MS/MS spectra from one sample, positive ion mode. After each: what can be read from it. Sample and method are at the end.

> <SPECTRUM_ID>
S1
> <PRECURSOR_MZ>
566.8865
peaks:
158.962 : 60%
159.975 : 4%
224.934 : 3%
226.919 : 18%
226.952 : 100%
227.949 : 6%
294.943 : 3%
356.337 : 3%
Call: Likely inorganic or metal-containing ion. Eluted at 672 s.

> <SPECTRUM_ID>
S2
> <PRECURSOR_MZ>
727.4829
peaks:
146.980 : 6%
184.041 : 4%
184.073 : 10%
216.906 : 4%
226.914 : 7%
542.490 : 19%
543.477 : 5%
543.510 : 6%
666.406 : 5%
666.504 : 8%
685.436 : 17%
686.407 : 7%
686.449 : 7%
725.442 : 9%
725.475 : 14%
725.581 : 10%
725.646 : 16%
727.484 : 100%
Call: Precursor loses C3H6 to 685.436. Eluted at 649 s.

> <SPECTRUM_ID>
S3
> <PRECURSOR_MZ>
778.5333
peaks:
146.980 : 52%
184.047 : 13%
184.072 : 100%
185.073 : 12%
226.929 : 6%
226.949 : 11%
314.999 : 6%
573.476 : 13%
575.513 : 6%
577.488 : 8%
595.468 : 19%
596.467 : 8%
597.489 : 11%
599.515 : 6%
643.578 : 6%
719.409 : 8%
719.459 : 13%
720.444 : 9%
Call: Ion C44H77NO8P+, likely [M+H]+ of C44H76NO8P; structure open. Class: Glycerophospholipids. Eluted at 633 s.
Assigned peaks: 719.459 C41H68O8P+ (loss of C3H9N)

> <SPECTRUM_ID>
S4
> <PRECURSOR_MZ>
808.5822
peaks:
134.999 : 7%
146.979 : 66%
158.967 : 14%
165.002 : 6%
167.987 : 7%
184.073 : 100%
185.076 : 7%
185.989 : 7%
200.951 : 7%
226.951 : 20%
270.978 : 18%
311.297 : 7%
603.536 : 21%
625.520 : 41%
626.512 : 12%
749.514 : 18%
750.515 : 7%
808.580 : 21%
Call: Probably PC 38:5, C46H82NO8P, as [M+H]+. Eluted at 608 s.
Assigned peaks: 158.967 CH4O7P+; 808.580 C46H83NO8P+ (precursor)

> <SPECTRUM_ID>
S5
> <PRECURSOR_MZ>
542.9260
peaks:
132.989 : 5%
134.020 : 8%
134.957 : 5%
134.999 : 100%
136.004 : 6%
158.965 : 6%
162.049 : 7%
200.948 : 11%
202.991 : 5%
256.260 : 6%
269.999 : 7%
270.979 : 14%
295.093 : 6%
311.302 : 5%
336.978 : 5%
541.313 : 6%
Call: Likely inorganic or metal-containing ion. This scan alone may not settle the call. Eluted at 677 s.

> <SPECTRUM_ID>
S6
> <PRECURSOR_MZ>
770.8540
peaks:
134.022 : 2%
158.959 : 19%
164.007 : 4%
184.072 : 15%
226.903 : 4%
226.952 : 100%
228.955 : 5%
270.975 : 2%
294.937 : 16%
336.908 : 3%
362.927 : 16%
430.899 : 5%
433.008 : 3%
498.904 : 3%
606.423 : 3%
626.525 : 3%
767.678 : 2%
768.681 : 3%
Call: Probably not a sample metabolite as such: salt cluster ion, C11H7O18F6Na10+. Eluted at 700 s.

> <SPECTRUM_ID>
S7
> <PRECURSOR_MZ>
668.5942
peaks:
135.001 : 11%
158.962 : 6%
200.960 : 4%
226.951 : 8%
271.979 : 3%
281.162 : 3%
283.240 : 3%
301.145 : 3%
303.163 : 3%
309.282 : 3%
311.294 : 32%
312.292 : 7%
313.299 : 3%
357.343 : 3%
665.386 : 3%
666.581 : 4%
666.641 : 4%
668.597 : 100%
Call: Tentative composition C42H79NNaO3+. Another ion of the same compound would help confirm this. Eluted at 642 s.

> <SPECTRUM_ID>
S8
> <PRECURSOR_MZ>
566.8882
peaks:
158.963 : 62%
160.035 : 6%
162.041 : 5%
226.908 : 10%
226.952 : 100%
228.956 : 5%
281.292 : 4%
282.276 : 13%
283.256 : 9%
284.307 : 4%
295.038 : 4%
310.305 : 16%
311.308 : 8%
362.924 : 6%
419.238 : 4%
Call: Probably not a sample metabolite as such: salt cluster ion, C8O8F12Na5+. Eluted at 640 s.

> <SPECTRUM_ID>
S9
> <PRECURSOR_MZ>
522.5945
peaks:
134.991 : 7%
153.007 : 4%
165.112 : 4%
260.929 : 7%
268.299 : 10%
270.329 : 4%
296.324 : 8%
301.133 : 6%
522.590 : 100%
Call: Tentative composition C36H76N+. Eluted at 615 s.

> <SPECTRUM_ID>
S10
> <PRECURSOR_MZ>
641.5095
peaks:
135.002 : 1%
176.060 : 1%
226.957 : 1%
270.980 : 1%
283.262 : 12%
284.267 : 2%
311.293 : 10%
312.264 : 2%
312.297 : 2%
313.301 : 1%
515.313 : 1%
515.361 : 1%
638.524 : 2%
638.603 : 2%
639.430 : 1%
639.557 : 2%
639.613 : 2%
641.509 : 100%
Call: Likely inorganic or metal-containing ion. This scan alone may not settle the call. Eluted at 622 s.

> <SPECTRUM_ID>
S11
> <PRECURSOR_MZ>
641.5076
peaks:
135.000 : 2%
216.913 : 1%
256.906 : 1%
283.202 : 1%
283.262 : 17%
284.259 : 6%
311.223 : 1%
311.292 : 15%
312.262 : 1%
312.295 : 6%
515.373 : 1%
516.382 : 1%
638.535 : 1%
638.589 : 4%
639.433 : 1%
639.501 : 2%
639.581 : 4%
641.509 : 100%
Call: Likely inorganic or metal-containing ion. This scan alone may not settle the call. Eluted at 619 s.

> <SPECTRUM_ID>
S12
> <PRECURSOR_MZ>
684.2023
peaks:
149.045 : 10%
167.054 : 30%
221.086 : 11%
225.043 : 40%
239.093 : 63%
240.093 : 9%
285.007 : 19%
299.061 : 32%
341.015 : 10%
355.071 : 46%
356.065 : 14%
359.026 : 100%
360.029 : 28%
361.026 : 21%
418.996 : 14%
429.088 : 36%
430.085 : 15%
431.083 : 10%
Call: Likely siloxane background ion. Eluted at 622 s.

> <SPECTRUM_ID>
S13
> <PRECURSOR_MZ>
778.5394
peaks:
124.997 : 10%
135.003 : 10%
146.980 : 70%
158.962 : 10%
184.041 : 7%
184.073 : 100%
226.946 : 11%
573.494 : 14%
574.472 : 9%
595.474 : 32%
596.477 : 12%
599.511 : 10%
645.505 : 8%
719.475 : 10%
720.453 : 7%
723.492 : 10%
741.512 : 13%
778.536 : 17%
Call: Tentative composition C44H77NO8P+. Class: Glycerophospholipids. Eluted at 668 s.
Assigned peaks: 573.494 C34H70O4P+; 720.453 C40H67NO8P+ (loss of C4H10); 723.492 C41H72O8P+ (loss of C3H5N); 778.536 C44H77NO8P+ (precursor)

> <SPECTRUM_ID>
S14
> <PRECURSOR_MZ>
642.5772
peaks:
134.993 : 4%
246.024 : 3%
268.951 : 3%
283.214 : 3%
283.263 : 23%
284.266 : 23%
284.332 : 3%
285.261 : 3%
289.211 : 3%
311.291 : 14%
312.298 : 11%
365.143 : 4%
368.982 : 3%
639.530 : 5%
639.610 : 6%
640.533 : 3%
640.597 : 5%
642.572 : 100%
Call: Formula candidates: C37H76N3O5+, score 0.09. Eluted at 637 s.

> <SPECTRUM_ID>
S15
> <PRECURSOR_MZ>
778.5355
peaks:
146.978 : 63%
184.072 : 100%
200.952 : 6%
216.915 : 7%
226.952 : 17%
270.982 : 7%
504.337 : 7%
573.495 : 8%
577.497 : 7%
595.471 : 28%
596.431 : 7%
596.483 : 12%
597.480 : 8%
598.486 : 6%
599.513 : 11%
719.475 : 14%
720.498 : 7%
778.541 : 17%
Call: Ion C44H77NO8P+, likely [M+H]+ of C44H76NO8P; structure open. Class: Glycerophospholipids. Eluted at 665 s.
Assigned peaks: 573.495 C34H70O4P+; 595.471 C39H63O4+; 778.541 C44H77NO8P+ (precursor)

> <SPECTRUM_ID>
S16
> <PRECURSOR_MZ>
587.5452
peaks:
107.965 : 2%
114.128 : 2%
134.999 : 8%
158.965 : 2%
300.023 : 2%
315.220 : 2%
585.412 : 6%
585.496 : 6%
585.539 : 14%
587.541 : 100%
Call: Likely inorganic or metal-containing ion. This scan alone may not settle the call. Eluted at 634 s.

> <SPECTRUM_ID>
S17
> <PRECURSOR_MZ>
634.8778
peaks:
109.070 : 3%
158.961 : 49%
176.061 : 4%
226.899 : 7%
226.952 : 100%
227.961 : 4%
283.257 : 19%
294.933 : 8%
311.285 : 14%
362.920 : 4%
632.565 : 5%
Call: Likely inorganic or metal-containing ion. Eluted at 649 s.

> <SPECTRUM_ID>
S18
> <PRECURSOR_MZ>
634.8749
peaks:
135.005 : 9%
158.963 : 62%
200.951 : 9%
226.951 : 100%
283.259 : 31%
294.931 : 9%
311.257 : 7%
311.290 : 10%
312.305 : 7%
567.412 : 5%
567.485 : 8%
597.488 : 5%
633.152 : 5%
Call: Likely inorganic or metal-containing ion. Eluted at 614 s.

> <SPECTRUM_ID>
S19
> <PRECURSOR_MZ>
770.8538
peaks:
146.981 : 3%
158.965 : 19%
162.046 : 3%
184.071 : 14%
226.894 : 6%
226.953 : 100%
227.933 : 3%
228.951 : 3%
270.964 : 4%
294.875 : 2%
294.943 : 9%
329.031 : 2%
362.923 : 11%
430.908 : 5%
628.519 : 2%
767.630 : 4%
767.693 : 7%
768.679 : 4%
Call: Probably not a sample metabolite as such: salt cluster ion, C11H7O18F6Na10+. This scan alone may not settle the call. Eluted at 708 s.

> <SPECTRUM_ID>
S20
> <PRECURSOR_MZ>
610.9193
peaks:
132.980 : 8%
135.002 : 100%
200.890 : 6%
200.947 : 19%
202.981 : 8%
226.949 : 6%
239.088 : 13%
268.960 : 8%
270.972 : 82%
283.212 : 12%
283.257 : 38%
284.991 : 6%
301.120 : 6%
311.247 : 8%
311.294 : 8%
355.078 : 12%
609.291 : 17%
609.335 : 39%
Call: Likely inorganic or metal-containing ion. This scan alone may not settle the call. Eluted at 700 s.

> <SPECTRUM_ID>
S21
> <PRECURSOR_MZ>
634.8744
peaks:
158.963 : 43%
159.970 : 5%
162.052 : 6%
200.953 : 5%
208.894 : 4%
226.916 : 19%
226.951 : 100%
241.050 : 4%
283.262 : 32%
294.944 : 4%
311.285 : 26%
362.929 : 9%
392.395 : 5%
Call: Likely inorganic or metal-containing ion. Eluted at 654 s.

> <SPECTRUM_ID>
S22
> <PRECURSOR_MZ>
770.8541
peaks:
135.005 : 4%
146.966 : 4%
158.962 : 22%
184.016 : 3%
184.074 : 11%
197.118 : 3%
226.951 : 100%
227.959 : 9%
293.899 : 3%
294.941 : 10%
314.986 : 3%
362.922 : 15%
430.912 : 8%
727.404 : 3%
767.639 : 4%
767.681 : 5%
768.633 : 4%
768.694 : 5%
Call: Probably not a sample metabolite as such: salt cluster ion, C11H7O18F6Na10+. Eluted at 709 s.

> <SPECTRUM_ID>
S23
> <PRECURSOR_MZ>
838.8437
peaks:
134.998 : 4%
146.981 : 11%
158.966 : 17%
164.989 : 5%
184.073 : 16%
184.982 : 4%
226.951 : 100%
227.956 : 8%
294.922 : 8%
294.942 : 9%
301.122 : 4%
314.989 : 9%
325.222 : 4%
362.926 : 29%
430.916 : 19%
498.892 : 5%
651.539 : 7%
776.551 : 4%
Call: Probably not a sample metabolite as such: salt cluster ion, C12H8O20F6Na11+. Eluted at 709 s.

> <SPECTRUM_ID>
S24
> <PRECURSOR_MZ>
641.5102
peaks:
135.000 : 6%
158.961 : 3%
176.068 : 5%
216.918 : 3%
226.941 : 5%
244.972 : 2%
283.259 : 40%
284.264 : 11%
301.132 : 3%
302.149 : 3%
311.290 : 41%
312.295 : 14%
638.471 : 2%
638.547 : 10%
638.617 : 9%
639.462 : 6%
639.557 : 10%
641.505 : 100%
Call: Likely inorganic or metal-containing ion. This scan alone may not settle the call. Eluted at 617 s.

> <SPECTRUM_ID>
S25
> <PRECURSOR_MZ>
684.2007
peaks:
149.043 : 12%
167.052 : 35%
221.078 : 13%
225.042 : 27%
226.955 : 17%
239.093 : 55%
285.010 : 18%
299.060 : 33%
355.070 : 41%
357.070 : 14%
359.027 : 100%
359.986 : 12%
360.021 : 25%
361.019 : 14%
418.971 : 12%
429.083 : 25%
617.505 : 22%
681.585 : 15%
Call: Likely siloxane background ion. Eluted at 627 s.

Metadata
Source given for the study: animalia
Acquired on: maXis
Preparation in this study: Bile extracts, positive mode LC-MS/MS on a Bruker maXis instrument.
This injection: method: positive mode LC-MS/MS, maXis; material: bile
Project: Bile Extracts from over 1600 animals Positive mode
